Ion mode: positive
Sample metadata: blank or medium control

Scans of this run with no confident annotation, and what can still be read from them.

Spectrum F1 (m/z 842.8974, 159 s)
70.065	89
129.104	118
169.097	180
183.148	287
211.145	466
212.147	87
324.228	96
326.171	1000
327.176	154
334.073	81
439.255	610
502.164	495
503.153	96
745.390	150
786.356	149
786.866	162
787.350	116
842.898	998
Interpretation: Low-mass fragments fit 70.065 C4H8N+. No confident formula. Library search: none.

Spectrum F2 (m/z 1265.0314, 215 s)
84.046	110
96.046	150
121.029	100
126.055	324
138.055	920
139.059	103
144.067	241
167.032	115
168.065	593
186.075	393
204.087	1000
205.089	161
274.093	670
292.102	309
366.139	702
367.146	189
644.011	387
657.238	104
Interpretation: Low-mass fragments fit 126.055 C6H8NO2+. No confident formula. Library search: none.

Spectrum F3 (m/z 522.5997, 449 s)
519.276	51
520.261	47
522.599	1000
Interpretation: Tentative composition C36H76N+. A better scan would help confirm this.

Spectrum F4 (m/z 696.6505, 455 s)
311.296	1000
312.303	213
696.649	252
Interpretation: Tentative composition C43H86NO5+. Estimated probability 0.61.
Chance of each structure for C43H86NO5 [M]+: 2-hydroxyethyl-methyl-bis(2-octadecanoyloxyethyl)azanium, CCCCCCCCCCCCCCCCCC(=O)OCC[N+](C)(CCO)CCOC(=O)CCCCCCCCCCCCCCCCC (0.48); other (0.52)
Peaks: 311.296 C20H39O2+; 696.649 C43H86NO5+ precursor

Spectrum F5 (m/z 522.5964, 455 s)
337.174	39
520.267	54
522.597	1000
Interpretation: Tentative composition C36H76N+. A better scan would help confirm this.

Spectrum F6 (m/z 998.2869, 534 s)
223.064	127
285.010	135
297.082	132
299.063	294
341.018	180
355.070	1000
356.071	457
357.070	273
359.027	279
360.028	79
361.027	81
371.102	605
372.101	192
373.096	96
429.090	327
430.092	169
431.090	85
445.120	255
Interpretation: Reads as siloxane background ion. Estimated probability 0.95.

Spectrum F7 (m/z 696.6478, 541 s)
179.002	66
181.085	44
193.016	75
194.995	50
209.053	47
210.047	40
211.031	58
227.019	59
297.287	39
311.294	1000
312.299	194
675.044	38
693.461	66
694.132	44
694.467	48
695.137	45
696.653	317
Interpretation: Tentative composition C43H86NO5+. A better scan would help confirm this. Estimated probability 0.69.
Peaks: 311.294 C20H39O2+; 696.653 C43H86NO5+ precursor

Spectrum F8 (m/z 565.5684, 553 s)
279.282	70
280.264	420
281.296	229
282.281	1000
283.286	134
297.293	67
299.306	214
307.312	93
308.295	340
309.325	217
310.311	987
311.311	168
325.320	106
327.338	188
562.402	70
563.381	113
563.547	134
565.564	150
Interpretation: Tentative composition C36H73N2O2+. Estimated probability 0.51.
Chance of each structure for C36H72N2O2 [M+H]+: N-[2-(hexadecanoylamino)ethyl]octadecanamide, CCCCCCCCCCCCCCCCCC(=O)NCCNC(=O)CCCCCCCCCCCCCCC (0.34); other (0.66)
Peaks: 280.264 C18H34NO+; 281.296 C18H37N2+; 299.306 C18H39N2O+; 307.312 C20H39N2+; 308.295 C20H38NO+; 310.311 C20H40NO+; 327.338 C20H43N2O+; 565.564 C36H73N2O2+ precursor
